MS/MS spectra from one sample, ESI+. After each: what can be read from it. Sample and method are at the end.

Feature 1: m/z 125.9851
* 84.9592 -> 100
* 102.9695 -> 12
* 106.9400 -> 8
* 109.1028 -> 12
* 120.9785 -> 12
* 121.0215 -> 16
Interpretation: Reads as calcium adduct ion (CaC3H4NO2+). Estimated probability 0.89. It comes off at 0.3 min.

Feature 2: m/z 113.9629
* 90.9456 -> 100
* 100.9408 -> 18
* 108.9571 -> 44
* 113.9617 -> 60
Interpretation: Reads as inorganic or metal-containing ion. Estimated probability 0.80. It comes off at 1.3 min.

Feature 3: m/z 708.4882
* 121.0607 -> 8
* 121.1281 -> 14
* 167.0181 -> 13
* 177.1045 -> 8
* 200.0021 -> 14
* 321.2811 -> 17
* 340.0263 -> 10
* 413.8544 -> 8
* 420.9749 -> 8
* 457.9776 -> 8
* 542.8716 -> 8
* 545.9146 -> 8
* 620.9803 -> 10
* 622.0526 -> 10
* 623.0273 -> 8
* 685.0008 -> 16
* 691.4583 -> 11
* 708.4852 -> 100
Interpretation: The ion is C36H70NO12+. This scan alone may not settle the call. It comes off at 6.7 min.

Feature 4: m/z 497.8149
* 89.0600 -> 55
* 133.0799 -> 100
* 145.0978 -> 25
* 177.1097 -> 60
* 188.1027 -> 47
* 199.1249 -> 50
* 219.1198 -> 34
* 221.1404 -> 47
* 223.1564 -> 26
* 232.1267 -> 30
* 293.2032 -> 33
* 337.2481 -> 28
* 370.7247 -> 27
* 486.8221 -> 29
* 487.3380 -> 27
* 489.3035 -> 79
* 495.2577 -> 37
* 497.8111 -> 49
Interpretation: Low-mass fragments fit 89.0600 C4H9O2+. It comes off at 6.8 min.

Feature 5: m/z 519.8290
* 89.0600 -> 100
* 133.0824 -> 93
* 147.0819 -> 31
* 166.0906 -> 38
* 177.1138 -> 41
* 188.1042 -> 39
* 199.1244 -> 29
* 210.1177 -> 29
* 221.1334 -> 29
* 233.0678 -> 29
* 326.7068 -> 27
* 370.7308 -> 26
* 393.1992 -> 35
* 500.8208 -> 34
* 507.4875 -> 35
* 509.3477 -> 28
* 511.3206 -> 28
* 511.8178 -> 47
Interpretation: Low-mass fragments fit 89.0600 C4H9O2+. It comes off at 6.9 min.

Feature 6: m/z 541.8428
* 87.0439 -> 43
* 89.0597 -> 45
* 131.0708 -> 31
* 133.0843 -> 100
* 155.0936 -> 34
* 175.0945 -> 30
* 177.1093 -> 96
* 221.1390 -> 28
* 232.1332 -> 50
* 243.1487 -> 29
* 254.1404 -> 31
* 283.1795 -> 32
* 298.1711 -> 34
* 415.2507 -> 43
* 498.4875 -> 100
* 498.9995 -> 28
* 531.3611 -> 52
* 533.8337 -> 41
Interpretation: Low-mass fragments fit 89.0597 C4H9O2+, 87.0439 C4H7O2+. It comes off at 6.9 min.

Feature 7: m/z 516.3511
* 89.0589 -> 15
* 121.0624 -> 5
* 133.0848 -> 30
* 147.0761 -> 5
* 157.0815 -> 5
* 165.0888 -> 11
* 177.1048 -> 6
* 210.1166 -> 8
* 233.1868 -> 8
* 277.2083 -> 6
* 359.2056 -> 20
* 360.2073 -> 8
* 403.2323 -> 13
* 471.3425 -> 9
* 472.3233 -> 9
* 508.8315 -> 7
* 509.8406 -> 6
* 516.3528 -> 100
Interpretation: Ion formula probably C24H54NO8S+. The call may need more than this one scan. It comes off at 8.4 min.

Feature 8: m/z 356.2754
* 95.0494 -> 16 = C6H7O+
* 105.0304 -> 7
* 121.0675 -> 15
* 165.0890 -> 10
* 166.0944 -> 15
* 167.0179 -> 11
* 177.0483 -> 8
* 221.1402 -> 10
* 227.1264 -> 100 = C12H19O4+
* 248.0556 -> 8
* 284.9956 -> 9
* 295.2781 -> 9
* 331.2978 -> 29
* 333.2982 -> 8
* 339.2541 -> 12 = C20H35O4+
* 345.2416 -> 12
* 354.3247 -> 9
* 356.2804 -> 8 = precursor
Interpretation: Ion formula probably C20H38NO4+. This scan alone may not settle the call. Estimated probability 0.77. It comes off at 9.1 min.

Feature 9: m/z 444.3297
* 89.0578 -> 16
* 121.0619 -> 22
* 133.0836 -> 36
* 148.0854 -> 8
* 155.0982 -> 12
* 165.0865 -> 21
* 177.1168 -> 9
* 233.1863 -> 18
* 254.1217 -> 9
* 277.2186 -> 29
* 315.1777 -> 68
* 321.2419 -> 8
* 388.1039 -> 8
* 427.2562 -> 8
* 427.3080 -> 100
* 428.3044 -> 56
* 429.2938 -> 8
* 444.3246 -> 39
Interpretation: The ion is C24H46NO6+. This scan alone may not settle the call. It comes off at 9.3 min.

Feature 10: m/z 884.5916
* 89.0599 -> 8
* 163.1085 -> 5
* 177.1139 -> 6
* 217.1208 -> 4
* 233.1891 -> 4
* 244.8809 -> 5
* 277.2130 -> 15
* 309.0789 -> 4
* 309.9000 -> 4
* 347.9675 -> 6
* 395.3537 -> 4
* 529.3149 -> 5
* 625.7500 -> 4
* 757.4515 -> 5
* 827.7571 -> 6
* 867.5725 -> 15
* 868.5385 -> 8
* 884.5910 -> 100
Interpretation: Low-mass fragments fit 89.0599 C4H9O2+. It comes off at 9.6 min.

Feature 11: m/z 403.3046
* 171.1364 -> 100 = C10H19O2+
* 172.1391 -> 12
* 271.1551 -> 4
* 272.1512 -> 6
Interpretation: [M+H]+ of C22H42O6; a weak lead is Triethylene glycol bis(2-ethylhexanoate), CCCCC(CC)C(=O)OCCOCCOCCOC(=O)C(CC)CCCC or something close to it. This scan alone may not settle the call. Estimated probability 0.53. It comes off at 9.8 min.
Structure candidates for C22H42O6 [M+H]+, most likely first: Triethylene glycol bis(2-ethylhexanoate), CCCCC(CC)C(=O)OCCOCCOCCOC(=O)C(CC)CCCC 27%; CCCCC(CC)C(=O)OC(C)OCCOC(C)OC(=O)C(CC)CCCC 4%; other 69%

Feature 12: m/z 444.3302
* 89.0589 -> 10
* 121.0619 -> 8
* 133.0840 -> 16
* 147.0786 -> 5 = C10H11O+
* 165.0899 -> 6
* 227.1216 -> 5
* 233.1864 -> 13
* 277.2150 -> 9
* 315.1776 -> 62 = C16H27O6+ (piece *c1ccc(OCCOCCOCCOCCOCCO)cc1)
* 316.1808 -> 8
* 427.3037 -> 100 = C24H43O6+
* 428.3076 -> 11
* 444.3312 -> 26 = precursor
Interpretation: [M+NH4]+ of C24H42O6, probably CC(C)(C)CC(C)(C)c1ccc(OCCOCCOCCOCCOCCO)cc1. Estimated probability 0.74. It comes off at 11.5 min.
Structure candidates for C24H42O6 [M+NH4]+, most likely first: CC(C)(C)CC(C)(C)c1ccc(OCCOCCOCCOCCOCCO)cc1 74%; CCCCCC(C)(C)c1ccc(OCCOCCOCCOCCOCCO)cc1 5%; other 21%

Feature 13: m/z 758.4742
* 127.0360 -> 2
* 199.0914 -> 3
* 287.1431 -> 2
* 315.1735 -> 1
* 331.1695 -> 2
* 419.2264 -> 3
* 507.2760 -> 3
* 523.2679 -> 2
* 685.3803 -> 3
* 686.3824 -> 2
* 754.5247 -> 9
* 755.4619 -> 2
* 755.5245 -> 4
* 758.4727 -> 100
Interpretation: The ion is C32H72NO18+. Another ion of the same compound would help confirm this. It comes off at 12.4 min.

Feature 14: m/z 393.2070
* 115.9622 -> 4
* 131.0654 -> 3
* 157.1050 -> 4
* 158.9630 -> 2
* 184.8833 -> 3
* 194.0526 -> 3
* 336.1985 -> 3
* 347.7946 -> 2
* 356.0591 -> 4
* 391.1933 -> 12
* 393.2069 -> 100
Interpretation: The ion is C16H34NaO9+. Another ion of the same compound would help confirm this. It comes off at 12.5 min.

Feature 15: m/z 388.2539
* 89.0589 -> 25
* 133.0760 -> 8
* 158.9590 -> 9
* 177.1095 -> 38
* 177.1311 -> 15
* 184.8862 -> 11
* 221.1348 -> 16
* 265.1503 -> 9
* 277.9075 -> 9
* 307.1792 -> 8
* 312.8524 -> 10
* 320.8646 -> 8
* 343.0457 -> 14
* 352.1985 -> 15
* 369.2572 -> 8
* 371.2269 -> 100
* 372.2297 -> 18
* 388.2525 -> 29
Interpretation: The ion is C16H38NO9+. This scan alone may not settle the call. It comes off at 12.5 min.

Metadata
Instrument: maXis 4G
Study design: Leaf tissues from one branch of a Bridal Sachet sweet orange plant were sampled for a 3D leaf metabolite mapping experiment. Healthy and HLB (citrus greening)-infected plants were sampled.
Sample: run type: blank
Data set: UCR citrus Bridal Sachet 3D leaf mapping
Keywords: citrus, orange, HLB, greening, leaf
MassIVE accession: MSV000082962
